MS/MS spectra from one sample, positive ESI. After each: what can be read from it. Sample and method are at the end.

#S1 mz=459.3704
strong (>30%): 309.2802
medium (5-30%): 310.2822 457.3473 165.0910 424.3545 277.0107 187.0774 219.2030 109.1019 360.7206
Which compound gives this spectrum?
Best ion formula, uncertain: C26H51O6+. A better scan would help confirm this. RT = 7.7 min

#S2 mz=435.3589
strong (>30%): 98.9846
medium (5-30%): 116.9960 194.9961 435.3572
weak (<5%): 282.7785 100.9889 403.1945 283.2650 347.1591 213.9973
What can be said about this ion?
Tentatively Tris(2-ethylhexyl)phosphate, CCCCC(CC)COP(=O)(OCC(CC)CCCC)OCC(CC)CCCC or a related isomer (C24H51O4P, [M+H]+). Likely class: Organic phosphoric acids and derivatives. A better scan would help confirm this. Estimated probability 0.55. RT = 7.8 min.
Candidates for C24H51O4P [M+H]+, with the chance of each: 31% Tris(2-ethylhexyl)phosphate, CCCCC(CC)COP(=O)(OCC(CC)CCCC)OCC(CC)CCCC; 7% didodecyl hydrogen phosphate, CCCCCCCCCCCCOP(=O)(O)OCCCCCCCCCCCC; 5% trioctyl phosphate, CCCCCCCCOP(=O)(OCCCCCCCC)OCCCCCCCC; 57% something else

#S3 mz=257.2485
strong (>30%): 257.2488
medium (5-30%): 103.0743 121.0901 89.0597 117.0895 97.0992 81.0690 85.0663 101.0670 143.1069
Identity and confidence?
Likely formula C16H32O2 ([M+H]+, ion C16H33O2+). RT = 7.6 min

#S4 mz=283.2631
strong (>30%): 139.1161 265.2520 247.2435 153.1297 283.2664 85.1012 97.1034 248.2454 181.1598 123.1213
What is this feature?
Neutral losses: H2O to 265.2520. By mass alone: 85.1012 C6H13+. RT = 7.8 min

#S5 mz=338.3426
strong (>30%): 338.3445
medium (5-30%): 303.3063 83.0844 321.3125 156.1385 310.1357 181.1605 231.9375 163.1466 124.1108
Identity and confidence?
Neutral losses: H2O + NH3 to 303.3063. By mass alone: 156.1385 C9H18NO+, 83.0844 C6H11+. RT = 7.7 min

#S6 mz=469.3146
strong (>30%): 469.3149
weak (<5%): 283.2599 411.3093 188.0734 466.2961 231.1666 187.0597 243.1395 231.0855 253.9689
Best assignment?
Best ion formula, uncertain: C24H46NaO7+. This ion alone may not settle the call. RT = 7.5 min

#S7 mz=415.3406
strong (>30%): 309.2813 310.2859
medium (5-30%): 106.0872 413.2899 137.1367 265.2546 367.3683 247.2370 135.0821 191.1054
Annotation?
Composition C24H47O5+; not identified further. A better scan would help confirm this. RT = 7.7 min

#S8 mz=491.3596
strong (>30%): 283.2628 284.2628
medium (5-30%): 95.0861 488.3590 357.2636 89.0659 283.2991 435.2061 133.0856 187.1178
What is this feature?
Tentatively CCCCCCCCCCCCCCCC(=O)OCCOCCOCCOCCOCC(=O)O or a related isomer (C26H50O8, [M+H]+). A better scan would help confirm this. Estimated probability 0.67. RT = 7.5 min.
Candidates for C26H50O8 [M+H]+, with the chance of each: 67% CCCCCCCCCCCCCCCC(=O)OCCOCCOCCOCCOCC(=O)O; 33% something else

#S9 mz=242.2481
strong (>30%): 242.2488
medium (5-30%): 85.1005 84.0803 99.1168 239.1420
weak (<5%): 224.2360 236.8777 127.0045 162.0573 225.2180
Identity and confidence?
Likely formula C15H31NO ([M+H]+, ion C15H32NO+). Estimated probability 0.74. RT = 7.5 min.
Candidates for C15H31NO [M+H]+, with the chance of each: 34% octapinol, CCCC(CCC)CC1CCN(CCO)CC1; 4% N-methoxytetradecan-1-imine, CCCCCCCCCCCCCC=NOC; 3% 6-Acetamidotridecane, CCCCCCCC(CCCCC)NC(C)=O; 59% something else

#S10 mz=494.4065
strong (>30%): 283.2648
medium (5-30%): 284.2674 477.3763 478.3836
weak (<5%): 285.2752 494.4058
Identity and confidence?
Composition C26H56NO7+; not identified further. Much of the strong signal is not assigned to this ion. RT = 7.6 min

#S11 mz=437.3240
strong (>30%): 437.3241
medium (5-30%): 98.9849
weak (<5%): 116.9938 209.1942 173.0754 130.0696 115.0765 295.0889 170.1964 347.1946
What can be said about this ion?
Best ion formula, uncertain: C24H46NaO5+. This ion alone may not settle the call. Estimated probability 0.68. RT = 7.7 min

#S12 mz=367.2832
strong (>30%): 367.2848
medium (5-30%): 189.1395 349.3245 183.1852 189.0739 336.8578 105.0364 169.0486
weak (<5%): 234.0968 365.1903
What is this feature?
Best ion formula, uncertain: C22H39O4+. A better scan would help confirm this. RT = 7.6 min

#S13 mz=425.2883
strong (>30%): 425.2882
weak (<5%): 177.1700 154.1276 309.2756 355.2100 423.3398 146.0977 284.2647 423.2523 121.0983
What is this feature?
Best ion formula, uncertain: C22H42NaO6+. A better scan would help confirm this. RT = 7.5 min

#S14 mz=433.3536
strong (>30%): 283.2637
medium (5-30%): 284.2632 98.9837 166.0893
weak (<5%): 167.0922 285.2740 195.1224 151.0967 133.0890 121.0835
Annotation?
Likely 2-[2-[2-(2-hydroxyethoxy)ethoxy]ethoxy]ethyl hexadecanoate, CCCCCCCCCCCCCCCC(=O)OCCOCCOCCOCCO or a close isomer (C24H48O6, [M+H]+). Likely class: Fatty Acyls. Estimated probability 0.77. RT = 7.6 min.
Candidates for C24H48O6 [M+H]+, with the chance of each: 77% 2-[2-[2-(2-hydroxyethoxy)ethoxy]ethoxy]ethyl hexadecanoate, CCCCCCCCCCCCCCCC(=O)OCCOCCOCCOCCO; 23% something else

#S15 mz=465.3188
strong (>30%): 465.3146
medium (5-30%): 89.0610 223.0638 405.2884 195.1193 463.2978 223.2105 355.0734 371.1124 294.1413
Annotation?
Best ion formula, uncertain: C25H46NaO6+. A better scan would help confirm this. RT = 7.7 min

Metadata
Source: Homo sapiens
MS platform: maXis impact HD
Material: stool (fecal swab)
Method: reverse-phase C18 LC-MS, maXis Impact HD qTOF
Extract: 90% ethanol-water
Data set: American Gut Phase 1 - Metabolomics
Tags: human, stool, fecal, metabolome
